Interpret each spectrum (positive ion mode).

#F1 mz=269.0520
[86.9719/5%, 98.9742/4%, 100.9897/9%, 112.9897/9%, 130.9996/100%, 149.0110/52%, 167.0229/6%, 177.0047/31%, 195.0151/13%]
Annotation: Likely metal adduct ion. Confidence 0.70. Observed at 5.2 min.

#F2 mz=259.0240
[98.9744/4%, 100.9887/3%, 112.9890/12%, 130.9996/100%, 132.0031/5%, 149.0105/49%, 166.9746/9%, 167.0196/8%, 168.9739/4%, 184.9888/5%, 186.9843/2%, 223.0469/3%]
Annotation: Likely metal adduct ion. Confidence 0.82. Observed at 5.4 min.

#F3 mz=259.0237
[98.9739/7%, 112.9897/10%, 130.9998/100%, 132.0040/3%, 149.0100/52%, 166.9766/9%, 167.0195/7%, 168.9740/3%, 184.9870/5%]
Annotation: Likely metal adduct ion. Confidence 0.82. Observed at 5.7 min.

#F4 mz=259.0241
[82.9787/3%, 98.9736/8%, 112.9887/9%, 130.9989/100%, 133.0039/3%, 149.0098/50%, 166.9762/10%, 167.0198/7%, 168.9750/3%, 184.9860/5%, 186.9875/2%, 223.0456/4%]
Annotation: Likely metal adduct ion. Confidence 0.82. Observed at 5.1 min.

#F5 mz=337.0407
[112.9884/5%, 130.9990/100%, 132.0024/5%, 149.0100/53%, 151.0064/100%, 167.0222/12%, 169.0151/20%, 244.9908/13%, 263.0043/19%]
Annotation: Likely metal adduct ion. Confidence 0.69. Observed at 5.2 min.

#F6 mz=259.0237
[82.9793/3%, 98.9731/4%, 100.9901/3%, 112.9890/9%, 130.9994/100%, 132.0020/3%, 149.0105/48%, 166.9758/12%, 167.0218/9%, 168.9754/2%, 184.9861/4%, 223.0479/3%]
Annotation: Likely metal adduct ion. Confidence 0.82. Observed at 7.0 min.

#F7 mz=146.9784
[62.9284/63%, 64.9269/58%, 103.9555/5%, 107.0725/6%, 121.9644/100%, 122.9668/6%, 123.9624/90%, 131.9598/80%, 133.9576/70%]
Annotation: Likely inorganic or metal-containing ion. Confidence 0.80. Observed at 12.1 min.

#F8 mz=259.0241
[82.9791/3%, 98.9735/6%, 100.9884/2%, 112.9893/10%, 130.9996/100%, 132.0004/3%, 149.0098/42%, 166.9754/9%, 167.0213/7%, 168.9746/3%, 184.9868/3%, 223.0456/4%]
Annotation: Likely metal adduct ion. Confidence 0.82. Observed at 5.9 min.

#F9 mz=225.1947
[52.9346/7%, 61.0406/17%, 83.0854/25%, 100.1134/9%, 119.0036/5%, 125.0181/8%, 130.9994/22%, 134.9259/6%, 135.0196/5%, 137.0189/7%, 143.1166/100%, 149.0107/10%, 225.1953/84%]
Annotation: By mass alone: 143.1166 C7H15N2O+. Formula: undetermined. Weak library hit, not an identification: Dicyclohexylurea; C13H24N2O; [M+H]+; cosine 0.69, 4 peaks. Observed at 5.1 min.

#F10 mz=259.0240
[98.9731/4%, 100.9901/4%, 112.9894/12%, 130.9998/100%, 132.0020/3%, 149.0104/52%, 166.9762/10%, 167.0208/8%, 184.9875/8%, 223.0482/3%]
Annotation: Likely metal adduct ion. Confidence 0.82. Observed at 5.3 min.

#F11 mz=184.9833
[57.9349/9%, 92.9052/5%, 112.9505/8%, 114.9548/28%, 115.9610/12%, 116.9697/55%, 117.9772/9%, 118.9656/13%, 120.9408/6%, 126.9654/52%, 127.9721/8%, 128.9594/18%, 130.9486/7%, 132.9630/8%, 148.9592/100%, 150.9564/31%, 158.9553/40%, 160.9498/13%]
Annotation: Likely inorganic or metal-containing ion. Confidence 0.80. Observed at 10.6 min.

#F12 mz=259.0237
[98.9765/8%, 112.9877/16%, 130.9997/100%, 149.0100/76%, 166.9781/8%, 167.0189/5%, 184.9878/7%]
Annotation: Likely metal adduct ion. Confidence 0.82. Observed at 8.0 min.

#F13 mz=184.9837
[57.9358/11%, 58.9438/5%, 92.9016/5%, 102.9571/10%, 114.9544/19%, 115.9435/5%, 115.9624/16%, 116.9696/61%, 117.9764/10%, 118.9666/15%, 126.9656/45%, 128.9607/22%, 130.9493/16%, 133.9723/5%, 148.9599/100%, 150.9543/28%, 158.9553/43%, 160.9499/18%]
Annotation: Likely inorganic or metal-containing ion. Confidence 0.80. Observed at 10.6 min.

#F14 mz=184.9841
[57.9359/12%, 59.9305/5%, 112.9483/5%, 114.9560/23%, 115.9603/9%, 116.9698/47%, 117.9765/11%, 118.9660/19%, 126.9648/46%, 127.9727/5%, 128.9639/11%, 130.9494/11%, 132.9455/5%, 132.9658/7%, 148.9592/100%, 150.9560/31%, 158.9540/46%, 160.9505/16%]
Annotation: Likely inorganic or metal-containing ion. Confidence 0.80. Observed at 11.7 min.

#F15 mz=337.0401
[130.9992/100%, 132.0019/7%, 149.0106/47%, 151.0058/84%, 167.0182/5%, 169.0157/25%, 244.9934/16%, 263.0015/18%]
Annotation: Likely metal adduct ion. Confidence 0.69. Observed at 6.3 min.

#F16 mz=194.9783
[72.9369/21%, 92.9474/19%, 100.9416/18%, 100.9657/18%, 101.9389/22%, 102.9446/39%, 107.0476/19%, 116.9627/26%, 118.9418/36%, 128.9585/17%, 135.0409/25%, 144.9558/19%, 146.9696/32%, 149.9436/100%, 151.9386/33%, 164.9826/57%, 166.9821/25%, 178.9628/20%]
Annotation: Likely inorganic or metal-containing ion. Confidence 0.80. Observed at 12.2 min.

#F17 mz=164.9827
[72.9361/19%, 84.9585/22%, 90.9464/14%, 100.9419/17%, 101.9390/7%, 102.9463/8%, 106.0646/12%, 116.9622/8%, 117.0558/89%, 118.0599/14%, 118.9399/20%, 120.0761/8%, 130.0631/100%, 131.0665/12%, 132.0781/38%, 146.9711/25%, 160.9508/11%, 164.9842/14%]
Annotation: Losses from the precursor: H2O to 146.9711. Formula: undetermined. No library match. Observed at 12.3 min.

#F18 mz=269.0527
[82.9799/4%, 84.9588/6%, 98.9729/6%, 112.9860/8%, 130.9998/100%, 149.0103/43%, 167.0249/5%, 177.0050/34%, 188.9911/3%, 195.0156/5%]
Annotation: Likely metal adduct ion. Confidence 0.70. Observed at 5.2 min.

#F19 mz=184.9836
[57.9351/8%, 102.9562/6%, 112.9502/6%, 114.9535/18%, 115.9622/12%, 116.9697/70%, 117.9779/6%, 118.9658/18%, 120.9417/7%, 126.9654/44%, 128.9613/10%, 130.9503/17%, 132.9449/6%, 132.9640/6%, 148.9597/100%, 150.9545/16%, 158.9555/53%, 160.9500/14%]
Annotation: Likely inorganic or metal-containing ion. Confidence 0.80. Observed at 11.1 min.

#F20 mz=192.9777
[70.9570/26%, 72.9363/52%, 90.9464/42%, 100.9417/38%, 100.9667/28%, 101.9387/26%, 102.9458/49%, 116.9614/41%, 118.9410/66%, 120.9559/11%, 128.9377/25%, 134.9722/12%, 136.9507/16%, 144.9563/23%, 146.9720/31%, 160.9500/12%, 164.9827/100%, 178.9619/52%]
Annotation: Likely inorganic or metal-containing ion. Confidence 0.80. Observed at 12.3 min.

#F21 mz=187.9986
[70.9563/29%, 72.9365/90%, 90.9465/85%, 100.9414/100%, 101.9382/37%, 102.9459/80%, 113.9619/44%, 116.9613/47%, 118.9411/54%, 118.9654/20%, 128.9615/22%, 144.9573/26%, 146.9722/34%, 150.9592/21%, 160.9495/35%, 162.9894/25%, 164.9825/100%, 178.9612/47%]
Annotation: Likely inorganic or metal-containing ion. Confidence 0.80. Observed at 12.3 min.

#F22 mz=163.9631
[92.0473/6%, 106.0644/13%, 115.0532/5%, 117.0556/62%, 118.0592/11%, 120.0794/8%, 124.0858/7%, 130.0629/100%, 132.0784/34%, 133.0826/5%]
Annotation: Formula: undetermined. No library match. Observed at 11.3 min.

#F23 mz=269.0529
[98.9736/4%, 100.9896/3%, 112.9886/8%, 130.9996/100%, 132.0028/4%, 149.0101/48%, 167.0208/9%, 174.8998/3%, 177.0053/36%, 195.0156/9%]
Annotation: Likely metal adduct ion. Confidence 0.70. Observed at 12.2 min.

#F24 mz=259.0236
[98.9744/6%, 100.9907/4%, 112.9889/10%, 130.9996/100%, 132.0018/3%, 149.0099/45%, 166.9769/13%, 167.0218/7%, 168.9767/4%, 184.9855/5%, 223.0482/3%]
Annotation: Likely metal adduct ion. Confidence 0.82. Observed at 4.9 min.

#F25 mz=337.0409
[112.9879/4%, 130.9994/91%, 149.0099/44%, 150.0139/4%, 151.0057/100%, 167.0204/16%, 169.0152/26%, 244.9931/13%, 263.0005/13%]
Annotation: Likely metal adduct ion. Confidence 0.69. Observed at 5.7 min.

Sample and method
Source: Mus musculus
Instrument: maXis
Preparation in this study: Standard methanol extraction; Bruker maXis Impact, C18 reversed-phase UHPLC, positive-mode LC-MS/MS, 12 min gradient, 5 uL injection.
Study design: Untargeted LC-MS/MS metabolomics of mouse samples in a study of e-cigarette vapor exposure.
This injection: method: C18 reversed-phase UHPLC, positive mode, maXis Impact; extract: methanol
Study: SEED - - E-cig
